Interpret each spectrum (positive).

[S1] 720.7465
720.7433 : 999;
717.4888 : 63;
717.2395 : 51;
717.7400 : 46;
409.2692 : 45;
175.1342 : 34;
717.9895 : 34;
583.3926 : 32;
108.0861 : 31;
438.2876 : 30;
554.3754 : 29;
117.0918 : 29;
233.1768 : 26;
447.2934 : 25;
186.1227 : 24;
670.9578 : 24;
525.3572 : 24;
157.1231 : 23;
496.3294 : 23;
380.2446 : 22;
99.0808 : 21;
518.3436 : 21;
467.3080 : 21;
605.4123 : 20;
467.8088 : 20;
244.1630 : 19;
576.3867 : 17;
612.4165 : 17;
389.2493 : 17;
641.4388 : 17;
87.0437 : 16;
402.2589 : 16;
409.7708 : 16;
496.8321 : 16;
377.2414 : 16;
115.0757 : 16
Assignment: Low-mass fragments fit 117.0918 C6H13O2+, 115.0757 C6H11O2+, 99.0808 C6H11O+, 87.0437 C4H7O2+. Formula: undetermined. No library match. Retention 8.2 min.

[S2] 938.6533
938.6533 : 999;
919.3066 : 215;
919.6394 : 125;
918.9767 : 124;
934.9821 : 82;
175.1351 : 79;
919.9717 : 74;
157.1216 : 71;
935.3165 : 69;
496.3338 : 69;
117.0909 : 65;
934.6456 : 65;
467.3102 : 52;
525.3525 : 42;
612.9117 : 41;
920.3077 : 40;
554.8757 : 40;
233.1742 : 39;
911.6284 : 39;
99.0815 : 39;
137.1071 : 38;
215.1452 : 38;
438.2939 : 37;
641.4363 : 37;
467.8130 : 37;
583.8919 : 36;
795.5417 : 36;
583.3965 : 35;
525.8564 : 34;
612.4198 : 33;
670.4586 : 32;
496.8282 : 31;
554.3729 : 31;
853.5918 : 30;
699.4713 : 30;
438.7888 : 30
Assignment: Low-mass fragments fit 137.1071 C8H13N2+, 99.0815 C6H11O+. Formula: undetermined. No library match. Retention 8.2 min.

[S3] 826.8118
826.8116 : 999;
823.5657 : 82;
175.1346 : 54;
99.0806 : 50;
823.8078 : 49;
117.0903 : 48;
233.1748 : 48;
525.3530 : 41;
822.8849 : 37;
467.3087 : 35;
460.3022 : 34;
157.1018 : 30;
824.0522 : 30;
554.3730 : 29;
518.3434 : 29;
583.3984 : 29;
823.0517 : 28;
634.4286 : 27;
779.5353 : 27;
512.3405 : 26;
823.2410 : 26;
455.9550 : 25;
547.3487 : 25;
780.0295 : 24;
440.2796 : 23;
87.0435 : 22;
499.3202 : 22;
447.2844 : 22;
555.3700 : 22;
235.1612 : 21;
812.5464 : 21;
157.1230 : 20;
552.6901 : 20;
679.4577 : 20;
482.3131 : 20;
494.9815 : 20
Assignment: Low-mass fragments fit 157.1018 C12H13+, 87.0435 C4H7O2+. Formula: undetermined. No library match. Retention 8.2 min.

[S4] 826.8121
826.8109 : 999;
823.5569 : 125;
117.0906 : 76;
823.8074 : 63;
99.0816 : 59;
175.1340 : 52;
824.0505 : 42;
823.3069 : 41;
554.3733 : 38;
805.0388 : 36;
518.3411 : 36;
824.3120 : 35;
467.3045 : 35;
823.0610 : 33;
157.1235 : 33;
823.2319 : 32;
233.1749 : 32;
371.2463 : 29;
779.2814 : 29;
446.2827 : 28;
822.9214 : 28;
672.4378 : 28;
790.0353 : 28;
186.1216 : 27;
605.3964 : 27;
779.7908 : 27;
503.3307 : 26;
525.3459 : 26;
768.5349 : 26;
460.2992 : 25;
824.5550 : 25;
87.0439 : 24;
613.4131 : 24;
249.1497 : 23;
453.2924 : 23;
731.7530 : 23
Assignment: Low-mass fragments fit 99.0816 C6H11O+, 87.0439 C4H7O2+. Formula: undetermined. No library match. Retention 8.2 min.

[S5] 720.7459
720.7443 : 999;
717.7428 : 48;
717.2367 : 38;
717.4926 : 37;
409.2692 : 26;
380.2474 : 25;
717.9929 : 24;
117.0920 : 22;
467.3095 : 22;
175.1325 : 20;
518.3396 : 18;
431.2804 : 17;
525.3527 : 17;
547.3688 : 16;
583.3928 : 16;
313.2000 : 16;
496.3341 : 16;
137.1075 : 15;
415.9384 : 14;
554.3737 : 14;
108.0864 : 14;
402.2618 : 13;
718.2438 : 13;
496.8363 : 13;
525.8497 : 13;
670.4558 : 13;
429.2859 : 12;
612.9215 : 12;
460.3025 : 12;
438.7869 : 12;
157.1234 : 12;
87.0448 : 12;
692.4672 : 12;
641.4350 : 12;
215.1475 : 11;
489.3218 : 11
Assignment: Low-mass fragments fit 137.1075 C8H13N2+, 117.0920 C6H13O2+, 87.0448 C4H7O2+. Formula: undetermined. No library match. Retention 8.3 min.

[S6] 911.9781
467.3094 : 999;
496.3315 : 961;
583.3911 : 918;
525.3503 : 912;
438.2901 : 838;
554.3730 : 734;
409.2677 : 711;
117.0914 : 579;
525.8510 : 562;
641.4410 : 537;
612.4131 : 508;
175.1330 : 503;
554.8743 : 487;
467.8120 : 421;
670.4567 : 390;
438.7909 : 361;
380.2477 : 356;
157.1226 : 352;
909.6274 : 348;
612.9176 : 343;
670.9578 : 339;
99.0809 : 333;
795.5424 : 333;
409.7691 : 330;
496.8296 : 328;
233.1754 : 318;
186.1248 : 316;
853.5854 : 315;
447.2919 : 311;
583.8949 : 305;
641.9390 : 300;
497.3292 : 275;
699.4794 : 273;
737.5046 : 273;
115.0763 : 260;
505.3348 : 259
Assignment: Low-mass fragments fit 117.0914 C6H13O2+, 115.0763 C6H11O2+, 99.0809 C6H11O+. Formula: undetermined. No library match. Retention 8.3 min.

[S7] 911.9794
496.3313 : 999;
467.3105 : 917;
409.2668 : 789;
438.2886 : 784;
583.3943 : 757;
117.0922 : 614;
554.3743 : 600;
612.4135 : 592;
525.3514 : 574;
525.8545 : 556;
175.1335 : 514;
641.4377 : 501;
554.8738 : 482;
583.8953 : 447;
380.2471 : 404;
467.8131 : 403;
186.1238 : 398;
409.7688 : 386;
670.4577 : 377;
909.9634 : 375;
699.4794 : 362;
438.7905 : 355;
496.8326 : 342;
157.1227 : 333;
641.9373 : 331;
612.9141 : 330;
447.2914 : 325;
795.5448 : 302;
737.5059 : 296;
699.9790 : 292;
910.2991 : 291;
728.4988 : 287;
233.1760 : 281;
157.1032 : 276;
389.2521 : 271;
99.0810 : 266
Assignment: Low-mass fragments fit 117.0922 C6H13O2+, 99.0810 C6H11O+. Formula: undetermined. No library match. Retention 8.3 min.

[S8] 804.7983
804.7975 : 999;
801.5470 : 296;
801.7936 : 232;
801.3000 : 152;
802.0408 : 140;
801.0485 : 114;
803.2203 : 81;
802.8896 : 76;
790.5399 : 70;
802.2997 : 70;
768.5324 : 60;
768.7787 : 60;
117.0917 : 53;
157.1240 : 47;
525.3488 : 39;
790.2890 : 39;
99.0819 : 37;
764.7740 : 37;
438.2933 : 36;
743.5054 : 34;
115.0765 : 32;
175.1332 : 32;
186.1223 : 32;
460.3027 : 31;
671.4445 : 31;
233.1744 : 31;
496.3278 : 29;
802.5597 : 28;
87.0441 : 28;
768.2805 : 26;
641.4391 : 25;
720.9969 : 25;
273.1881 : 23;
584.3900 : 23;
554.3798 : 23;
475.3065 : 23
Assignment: Precursor loses 2 H2O to 768.7787. Low-mass fragments fit 117.0917 C6H13O2+, 115.0765 C6H11O2+, 87.0441 C4H7O2+. Formula: undetermined. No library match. Retention 8.3 min.

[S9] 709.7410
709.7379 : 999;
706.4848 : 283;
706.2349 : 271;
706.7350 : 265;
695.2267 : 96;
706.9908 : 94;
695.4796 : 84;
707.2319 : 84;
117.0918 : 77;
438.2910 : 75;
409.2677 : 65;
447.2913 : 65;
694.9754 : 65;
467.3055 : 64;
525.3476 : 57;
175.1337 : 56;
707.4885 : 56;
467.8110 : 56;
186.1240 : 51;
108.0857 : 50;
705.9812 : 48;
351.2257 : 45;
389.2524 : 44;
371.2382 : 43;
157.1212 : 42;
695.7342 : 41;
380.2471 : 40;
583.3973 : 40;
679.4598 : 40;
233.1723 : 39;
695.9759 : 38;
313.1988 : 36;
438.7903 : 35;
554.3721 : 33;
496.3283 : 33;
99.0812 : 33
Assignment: Low-mass fragments fit 117.0918 C6H13O2+, 99.0812 C6H11O+. Formula: undetermined. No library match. Retention 8.3 min.

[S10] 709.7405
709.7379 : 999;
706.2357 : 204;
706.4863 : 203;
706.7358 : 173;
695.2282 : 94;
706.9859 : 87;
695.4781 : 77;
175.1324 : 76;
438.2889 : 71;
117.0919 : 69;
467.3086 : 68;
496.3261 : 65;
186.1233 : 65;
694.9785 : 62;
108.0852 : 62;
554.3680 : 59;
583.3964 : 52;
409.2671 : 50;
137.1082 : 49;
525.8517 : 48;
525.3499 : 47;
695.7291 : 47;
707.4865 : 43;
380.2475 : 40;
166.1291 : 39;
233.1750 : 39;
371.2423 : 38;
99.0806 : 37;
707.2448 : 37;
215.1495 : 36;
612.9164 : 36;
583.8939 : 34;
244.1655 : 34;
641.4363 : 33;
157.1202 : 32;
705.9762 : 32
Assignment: Low-mass fragments fit 137.1082 C8H13N2+, 117.0919 C6H13O2+. Formula: undetermined. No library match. Retention 8.4 min.

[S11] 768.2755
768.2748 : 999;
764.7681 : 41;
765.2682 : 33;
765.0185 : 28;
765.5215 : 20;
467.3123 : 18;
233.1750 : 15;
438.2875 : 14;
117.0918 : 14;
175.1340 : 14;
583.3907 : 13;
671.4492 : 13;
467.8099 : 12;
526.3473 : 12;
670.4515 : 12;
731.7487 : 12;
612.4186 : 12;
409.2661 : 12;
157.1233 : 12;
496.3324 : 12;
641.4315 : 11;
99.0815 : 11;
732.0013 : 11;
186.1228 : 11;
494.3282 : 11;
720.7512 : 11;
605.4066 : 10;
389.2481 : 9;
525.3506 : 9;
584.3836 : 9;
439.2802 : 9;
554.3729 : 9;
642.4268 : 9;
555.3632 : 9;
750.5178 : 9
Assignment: Low-mass fragments fit 117.0918 C6H13O2+, 99.0815 C6H11O+. Formula: undetermined. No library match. Retention 8.4 min.

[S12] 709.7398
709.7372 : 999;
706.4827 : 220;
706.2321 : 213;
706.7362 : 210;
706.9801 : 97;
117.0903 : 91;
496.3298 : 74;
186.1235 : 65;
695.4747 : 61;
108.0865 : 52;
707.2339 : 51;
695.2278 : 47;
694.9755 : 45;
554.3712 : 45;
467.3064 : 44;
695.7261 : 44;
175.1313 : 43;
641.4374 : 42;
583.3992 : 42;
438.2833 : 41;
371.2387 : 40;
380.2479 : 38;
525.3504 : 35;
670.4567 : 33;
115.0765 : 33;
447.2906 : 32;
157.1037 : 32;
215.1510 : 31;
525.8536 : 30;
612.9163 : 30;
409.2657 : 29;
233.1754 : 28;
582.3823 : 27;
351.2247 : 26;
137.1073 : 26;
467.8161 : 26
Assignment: Low-mass fragments fit 137.1073 C8H13N2+, 115.0765 C6H11O2+. Formula: undetermined. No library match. Retention 8.4 min.

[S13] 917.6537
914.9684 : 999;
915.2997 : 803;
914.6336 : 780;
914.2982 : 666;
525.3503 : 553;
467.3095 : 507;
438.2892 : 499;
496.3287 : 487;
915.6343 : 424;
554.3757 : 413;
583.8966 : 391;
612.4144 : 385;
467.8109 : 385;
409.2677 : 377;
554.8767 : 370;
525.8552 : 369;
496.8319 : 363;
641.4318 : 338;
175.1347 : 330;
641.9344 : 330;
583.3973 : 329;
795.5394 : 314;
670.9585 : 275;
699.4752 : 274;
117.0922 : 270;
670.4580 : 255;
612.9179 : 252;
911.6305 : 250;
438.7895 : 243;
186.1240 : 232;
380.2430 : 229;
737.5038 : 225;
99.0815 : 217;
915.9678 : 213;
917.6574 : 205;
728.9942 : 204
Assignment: Low-mass fragments fit 117.0922 C6H13O2+, 99.0815 C6H11O+. Formula: undetermined. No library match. Retention 8.5 min.

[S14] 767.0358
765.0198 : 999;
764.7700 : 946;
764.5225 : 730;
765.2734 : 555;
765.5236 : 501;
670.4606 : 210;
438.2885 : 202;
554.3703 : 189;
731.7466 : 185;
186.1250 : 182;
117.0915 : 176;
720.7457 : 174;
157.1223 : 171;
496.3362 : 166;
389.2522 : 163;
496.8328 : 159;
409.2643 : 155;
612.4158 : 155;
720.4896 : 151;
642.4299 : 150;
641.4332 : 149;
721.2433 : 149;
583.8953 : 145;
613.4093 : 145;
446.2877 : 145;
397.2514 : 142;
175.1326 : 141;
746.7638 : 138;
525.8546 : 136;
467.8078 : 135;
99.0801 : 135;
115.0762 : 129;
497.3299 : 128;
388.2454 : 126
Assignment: Low-mass fragments fit 117.0915 C6H13O2+, 115.0762 C6H11O2+. Formula: undetermined. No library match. Retention 8.5 min.

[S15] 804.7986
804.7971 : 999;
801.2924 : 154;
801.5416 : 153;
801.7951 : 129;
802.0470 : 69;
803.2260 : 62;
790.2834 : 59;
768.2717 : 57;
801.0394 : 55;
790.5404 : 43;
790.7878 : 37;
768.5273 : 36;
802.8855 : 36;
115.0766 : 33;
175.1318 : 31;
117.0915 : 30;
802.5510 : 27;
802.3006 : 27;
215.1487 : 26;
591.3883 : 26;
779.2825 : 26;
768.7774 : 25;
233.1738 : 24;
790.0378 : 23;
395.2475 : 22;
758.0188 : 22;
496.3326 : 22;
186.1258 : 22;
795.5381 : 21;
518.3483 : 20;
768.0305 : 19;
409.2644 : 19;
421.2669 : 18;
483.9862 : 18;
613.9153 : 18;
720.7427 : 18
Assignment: Precursor loses 2 H2O to 768.7774. Low-mass fragments fit 117.0915 C6H13O2+, 115.0766 C6H11O2+. Formula: undetermined. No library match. Retention 8.5 min.

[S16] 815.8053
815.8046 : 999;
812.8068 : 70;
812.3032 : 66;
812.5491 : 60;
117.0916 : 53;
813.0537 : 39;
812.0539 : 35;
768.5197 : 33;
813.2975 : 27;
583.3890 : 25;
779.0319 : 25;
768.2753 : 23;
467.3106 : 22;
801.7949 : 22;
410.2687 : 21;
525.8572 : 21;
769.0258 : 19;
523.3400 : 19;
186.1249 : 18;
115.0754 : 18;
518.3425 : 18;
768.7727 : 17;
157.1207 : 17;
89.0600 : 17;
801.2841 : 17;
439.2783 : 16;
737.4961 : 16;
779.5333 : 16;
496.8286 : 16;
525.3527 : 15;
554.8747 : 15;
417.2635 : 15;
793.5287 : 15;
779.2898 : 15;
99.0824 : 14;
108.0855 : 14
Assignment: Low-mass fragments fit 117.0916 C6H13O2+, 89.0600 C4H9O2+. Formula: undetermined. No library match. Retention 8.6 min.

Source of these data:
Acquired on: impact HD
Preparation in this study: Dried culture extracted with methanol-water (4:1); UltiMate 3000 UPLC, Kinetex C18 1.7 um 50x2.1 mm column, Bruker maXis Impact Q-TOF, ESI positive mode.
Sample metadata: run type: pooled QC
Study: Akkermansia muciniphila BGC cloned vector
Accession: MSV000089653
